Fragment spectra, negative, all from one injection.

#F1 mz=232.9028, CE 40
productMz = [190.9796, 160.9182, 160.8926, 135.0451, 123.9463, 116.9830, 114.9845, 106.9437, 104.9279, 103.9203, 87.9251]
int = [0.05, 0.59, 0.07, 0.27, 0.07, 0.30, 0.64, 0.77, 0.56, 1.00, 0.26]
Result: Reads as inorganic or metal-containing ion. tR 2.5 min.

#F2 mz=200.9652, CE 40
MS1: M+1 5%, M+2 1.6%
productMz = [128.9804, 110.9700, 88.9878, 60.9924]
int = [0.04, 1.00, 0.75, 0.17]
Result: Reads as inorganic or metal-containing ion. tR 2.5 min.

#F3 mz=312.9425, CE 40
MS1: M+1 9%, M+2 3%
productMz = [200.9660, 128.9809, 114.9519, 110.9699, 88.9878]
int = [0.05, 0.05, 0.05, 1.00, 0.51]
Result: Reads as inorganic or metal-containing ion. tR 2.5 min.

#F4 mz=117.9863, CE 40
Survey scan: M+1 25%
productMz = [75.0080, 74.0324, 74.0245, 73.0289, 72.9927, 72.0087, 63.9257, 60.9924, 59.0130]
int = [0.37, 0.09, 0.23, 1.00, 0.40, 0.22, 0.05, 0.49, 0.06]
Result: Composition C3HO5-; not identified further. The selected precursor is its M+1 isotope peak. tR 2.5 min.

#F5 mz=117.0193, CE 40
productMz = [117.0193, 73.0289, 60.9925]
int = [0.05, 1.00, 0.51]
ann = ["C4H5O4- precursor", "C3H5O2-", "CHO3-"]
Result: Composition C4H5O4-; not identified further. This scan alone may not settle the call. The spectrum may be mixed. tR 2.5 min.

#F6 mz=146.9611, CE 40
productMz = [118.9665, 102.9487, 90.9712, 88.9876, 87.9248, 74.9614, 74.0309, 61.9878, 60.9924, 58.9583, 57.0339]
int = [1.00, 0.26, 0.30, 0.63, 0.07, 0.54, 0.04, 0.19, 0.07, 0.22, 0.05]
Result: Reads as inorganic or metal-containing ion. The spectrum may be mixed. tR 2.6 min.

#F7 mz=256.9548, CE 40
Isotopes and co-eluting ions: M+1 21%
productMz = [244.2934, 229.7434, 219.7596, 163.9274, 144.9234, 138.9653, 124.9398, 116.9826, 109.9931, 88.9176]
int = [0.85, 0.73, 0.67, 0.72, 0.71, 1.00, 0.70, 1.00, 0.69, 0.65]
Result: Reads as inorganic or metal-containing ion. tR 2.6 min.

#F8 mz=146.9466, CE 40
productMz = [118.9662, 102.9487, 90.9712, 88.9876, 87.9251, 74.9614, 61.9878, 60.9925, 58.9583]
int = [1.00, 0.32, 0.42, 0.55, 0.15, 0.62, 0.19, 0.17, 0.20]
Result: Reads as inorganic or metal-containing ion. The spectrum may be mixed. tR 2.6 min.

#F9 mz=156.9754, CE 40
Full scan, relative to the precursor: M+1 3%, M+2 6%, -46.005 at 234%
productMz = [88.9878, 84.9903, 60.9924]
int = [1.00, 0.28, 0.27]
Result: Reads as magnesium adduct ion (MgC5H2O3Na-). tR 2.6 min.

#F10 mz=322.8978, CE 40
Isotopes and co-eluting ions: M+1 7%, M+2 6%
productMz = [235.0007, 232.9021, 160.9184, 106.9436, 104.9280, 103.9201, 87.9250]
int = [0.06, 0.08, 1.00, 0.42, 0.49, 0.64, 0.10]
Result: Reads as inorganic or metal-containing ion. tR 2.6 min.

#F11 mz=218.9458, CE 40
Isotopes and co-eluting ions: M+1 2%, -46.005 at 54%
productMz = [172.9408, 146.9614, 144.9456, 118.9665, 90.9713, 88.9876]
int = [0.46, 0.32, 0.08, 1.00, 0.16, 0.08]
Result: Reads as inorganic or metal-containing ion. tR 2.6 min.

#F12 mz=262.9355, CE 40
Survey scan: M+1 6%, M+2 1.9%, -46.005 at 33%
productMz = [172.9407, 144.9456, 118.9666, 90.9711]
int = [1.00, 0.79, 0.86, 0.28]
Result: Reads as inorganic or metal-containing ion. tR 2.6 min.

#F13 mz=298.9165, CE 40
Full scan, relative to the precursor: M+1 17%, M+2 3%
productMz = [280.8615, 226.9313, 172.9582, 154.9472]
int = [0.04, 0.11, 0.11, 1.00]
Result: Reads as inorganic or metal-containing ion. tR 2.6 min.

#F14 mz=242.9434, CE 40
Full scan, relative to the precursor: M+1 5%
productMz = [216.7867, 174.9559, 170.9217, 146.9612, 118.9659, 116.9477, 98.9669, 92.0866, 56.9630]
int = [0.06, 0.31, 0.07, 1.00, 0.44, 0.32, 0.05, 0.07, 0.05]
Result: Reads as inorganic or metal-containing ion. tR 2.6 min.

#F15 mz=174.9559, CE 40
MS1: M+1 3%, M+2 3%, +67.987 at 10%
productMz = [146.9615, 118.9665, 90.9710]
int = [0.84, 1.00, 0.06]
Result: Reads as calcium adduct ion (CaC3H3O6-). tR 2.6 min.

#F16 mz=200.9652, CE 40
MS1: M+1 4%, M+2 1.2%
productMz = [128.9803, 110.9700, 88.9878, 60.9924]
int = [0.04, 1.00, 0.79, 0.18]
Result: Reads as inorganic or metal-containing ion. tR 2.6 min.

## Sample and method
Source: Canis lupus familiaris
Mass spectrometer: Thermo Q Exactive Orbitrap
Run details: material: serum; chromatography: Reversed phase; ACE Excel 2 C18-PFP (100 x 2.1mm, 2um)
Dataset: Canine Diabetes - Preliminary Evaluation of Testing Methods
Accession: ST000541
